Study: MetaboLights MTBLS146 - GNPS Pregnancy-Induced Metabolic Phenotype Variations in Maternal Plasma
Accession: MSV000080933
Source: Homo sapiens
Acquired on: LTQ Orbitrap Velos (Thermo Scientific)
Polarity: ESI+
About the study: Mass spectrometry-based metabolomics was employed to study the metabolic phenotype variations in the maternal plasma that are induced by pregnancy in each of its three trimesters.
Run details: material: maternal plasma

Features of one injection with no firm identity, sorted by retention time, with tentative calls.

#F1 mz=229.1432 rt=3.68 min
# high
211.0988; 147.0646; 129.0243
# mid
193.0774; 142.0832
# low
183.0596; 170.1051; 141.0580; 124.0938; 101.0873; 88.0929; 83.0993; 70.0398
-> Composition C12H21O4+; not identified further. This scan alone may not settle the call. Much of the strong signal is not assigned to this ion.

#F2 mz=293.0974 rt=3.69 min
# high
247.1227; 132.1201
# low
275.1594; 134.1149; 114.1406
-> Tentative composition C10H17N2O8+. This ion alone may not settle the call. Much of the strong signal is not assigned to this ion.

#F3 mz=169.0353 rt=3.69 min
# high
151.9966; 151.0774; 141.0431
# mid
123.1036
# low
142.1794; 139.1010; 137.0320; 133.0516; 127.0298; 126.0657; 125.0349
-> Composition C5H5N4O3+; not identified further. This scan alone may not settle the call.

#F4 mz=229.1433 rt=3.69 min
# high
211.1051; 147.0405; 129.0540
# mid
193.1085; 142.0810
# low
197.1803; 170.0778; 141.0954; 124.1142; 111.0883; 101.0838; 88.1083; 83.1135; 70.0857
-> Tentative composition C12H21O4+. This scan alone may not settle the call. Much of the strong signal is not assigned to this ion.

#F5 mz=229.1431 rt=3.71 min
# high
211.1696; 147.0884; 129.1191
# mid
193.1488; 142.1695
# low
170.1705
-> Tentative composition C12H21O4+. This scan alone may not settle the call. Much of the strong signal is not assigned to this ion.

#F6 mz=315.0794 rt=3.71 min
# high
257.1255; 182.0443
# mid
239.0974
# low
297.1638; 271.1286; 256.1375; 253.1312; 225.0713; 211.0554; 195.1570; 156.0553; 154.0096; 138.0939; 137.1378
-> Tentative composition C10H16N2NaO8+. This scan alone may not settle the call. Much of the strong signal is not assigned to this ion.

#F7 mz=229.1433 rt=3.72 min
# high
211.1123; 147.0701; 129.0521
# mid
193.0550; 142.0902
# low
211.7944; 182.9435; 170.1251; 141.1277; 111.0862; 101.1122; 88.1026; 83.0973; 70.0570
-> Composition C12H21O4+; not identified further. This scan alone may not settle the call. Much of the strong signal is not assigned to this ion.

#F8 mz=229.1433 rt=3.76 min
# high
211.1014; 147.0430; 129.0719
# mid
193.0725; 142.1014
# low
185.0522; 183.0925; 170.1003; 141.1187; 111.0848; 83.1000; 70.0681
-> Composition C12H21O4+; not identified further. This scan alone may not settle the call. Much of the strong signal is not assigned to this ion.

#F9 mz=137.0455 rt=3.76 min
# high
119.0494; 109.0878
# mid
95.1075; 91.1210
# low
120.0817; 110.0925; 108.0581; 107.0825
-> Tentative composition C5H5N4O+. This scan alone may not settle the call. Much of the strong signal is not assigned to this ion.

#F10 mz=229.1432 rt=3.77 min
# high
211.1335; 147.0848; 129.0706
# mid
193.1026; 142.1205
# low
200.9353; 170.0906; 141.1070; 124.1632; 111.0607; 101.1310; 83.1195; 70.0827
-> Tentative composition C12H21O4+. This scan alone may not settle the call. (p = 0.75).
Peak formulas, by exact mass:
  129.0706 = C10H9+
  211.1335 = C12H19O3+

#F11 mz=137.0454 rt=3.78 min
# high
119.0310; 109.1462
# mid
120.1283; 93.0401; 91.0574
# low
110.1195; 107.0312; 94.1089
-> Tentative composition C5H5N4O+. This scan alone may not settle the call. Much of the strong signal is not assigned to this ion.

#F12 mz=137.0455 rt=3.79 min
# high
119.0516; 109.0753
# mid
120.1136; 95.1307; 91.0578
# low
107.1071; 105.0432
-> Tentative composition C4H9O5+. This scan alone may not settle the call. Much of the strong signal is not assigned to this ion.

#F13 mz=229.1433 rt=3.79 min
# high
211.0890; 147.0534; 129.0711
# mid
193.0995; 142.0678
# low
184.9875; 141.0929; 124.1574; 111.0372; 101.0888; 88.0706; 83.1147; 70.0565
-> Composition C12H21O4+; not identified further. This scan alone may not settle the call. Much of the strong signal is not assigned to this ion.

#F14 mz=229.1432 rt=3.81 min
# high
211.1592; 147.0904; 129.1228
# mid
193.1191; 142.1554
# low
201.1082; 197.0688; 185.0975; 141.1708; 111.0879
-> Composition C12H21O4+; not identified further. This scan alone may not settle the call. Much of the strong signal is not assigned to this ion.

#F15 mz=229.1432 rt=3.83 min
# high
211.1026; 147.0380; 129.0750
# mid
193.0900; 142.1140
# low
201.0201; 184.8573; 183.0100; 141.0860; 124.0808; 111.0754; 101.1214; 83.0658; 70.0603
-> Composition C12H21O4+; not identified further. This scan alone may not settle the call. Much of the strong signal is not assigned to this ion.

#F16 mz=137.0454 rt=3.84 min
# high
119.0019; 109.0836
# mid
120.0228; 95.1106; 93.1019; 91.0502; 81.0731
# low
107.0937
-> Tentative composition C5H5N4O+. This scan alone may not settle the call. Much of the strong signal is not assigned to this ion.

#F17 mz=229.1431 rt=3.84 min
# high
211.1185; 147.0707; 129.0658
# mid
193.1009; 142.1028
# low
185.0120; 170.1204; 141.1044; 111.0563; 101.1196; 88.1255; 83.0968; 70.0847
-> Tentative composition C12H21O4+. This scan alone may not settle the call. Much of the strong signal is not assigned to this ion.

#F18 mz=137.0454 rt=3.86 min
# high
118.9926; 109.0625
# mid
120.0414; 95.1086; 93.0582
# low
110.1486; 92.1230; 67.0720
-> Tentative composition C5H5N4O+. This scan alone may not settle the call. Much of the strong signal is not assigned to this ion.

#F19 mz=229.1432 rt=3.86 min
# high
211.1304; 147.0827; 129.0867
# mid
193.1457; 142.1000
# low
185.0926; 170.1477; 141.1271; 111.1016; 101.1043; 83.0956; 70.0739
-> Tentative composition C12H21O4+. This scan alone may not settle the call.

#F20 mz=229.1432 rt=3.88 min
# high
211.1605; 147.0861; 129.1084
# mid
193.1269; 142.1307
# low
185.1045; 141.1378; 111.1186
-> Tentative composition C12H21O4+. This scan alone may not settle the call. Much of the strong signal is not assigned to this ion.

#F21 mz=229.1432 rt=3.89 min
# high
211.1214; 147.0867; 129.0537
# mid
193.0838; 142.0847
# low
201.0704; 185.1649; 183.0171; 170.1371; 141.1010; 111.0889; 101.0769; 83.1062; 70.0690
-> Tentative composition C12H21O4+. This scan alone may not settle the call. Much of the strong signal is not assigned to this ion.

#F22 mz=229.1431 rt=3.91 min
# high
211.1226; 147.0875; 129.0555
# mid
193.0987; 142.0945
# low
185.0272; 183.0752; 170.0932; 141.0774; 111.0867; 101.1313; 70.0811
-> Tentative composition C12H21O4+. This scan alone may not settle the call. Much of the strong signal is not assigned to this ion.

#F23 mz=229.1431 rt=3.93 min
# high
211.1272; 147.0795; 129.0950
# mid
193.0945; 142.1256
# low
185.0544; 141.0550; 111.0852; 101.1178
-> Tentative composition C12H21O4+. This scan alone may not settle the call. Much of the strong signal is not assigned to this ion.

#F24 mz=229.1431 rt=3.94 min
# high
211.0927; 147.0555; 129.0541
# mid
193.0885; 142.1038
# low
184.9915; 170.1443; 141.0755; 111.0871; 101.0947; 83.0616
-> Tentative composition C12H21O4+. This scan alone may not settle the call. Much of the strong signal is not assigned to this ion.

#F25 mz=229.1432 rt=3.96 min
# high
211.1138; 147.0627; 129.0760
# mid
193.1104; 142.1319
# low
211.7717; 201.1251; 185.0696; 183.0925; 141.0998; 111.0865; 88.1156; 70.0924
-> Composition C12H21O4+; not identified further. This scan alone may not settle the call. Much of the strong signal is not assigned to this ion.

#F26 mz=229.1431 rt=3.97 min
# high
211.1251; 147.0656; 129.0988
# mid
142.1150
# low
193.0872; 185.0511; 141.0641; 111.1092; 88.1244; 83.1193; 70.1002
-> Tentative composition C12H21O4+. This scan alone may not settle the call. Much of the strong signal is not assigned to this ion.

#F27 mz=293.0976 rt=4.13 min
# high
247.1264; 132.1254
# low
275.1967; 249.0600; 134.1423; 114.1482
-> Tentative composition C10H17N2O8+. This ion alone may not settle the call.

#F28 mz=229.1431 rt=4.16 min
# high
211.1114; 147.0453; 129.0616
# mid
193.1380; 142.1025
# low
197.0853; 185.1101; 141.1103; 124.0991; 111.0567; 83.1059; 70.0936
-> Tentative composition C12H21O4+. This scan alone may not settle the call. Much of the strong signal is not assigned to this ion.

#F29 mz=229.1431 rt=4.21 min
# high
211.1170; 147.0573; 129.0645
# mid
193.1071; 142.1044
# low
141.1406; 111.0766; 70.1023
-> Tentative composition C12H21O4+. This scan alone may not settle the call. Much of the strong signal is not assigned to this ion.
